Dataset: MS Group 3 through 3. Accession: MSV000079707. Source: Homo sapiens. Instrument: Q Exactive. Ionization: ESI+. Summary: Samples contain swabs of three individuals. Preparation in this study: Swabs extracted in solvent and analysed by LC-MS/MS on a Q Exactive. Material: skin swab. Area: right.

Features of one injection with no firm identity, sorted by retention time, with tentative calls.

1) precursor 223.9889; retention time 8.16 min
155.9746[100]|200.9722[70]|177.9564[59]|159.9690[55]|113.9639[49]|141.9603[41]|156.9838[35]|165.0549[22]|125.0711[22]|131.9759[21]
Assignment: Likely inorganic or metal-containing ion. Estimated probability 0.80.

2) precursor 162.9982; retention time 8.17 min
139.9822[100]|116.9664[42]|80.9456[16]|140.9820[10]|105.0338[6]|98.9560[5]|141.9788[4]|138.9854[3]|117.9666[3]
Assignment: Likely inorganic or metal-containing ion. Estimated probability 0.80.

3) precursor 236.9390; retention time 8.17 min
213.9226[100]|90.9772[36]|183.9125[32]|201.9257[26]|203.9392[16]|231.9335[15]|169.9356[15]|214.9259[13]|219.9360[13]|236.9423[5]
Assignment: Likely inorganic or metal-containing ion. Estimated probability 0.80.

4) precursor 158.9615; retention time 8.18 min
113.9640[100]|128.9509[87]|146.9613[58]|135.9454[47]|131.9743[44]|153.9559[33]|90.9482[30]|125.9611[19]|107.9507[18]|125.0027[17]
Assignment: Likely inorganic or metal-containing ion. Estimated probability 0.80.

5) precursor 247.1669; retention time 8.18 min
124.0871[100] (C6H10N3+)|224.9308[23]|84.9603[13]|192.9111[12]|210.9247[8]|237.9119[7]|125.0920[6]|174.9022[5]|220.9069[5]|238.9180[5]
Assignment: Ion formula probably C12H19N6+. Estimated probability 0.68.

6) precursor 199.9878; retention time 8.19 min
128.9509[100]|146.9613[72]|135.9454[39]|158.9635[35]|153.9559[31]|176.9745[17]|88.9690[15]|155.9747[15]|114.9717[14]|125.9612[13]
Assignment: Likely inorganic or metal-containing ion. Estimated probability 0.80.

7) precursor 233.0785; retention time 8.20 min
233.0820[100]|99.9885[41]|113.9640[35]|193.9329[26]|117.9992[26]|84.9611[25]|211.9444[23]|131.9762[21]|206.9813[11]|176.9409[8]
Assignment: Likely inorganic or metal-containing ion. Estimated probability 0.80.

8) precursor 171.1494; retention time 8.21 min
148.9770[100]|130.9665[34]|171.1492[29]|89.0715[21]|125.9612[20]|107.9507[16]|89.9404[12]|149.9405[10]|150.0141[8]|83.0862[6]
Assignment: Ion formula probably C9H19N2O+. This spectrum alone may not be enough to confirm it. Much of the strong signal is not assigned to this ion.
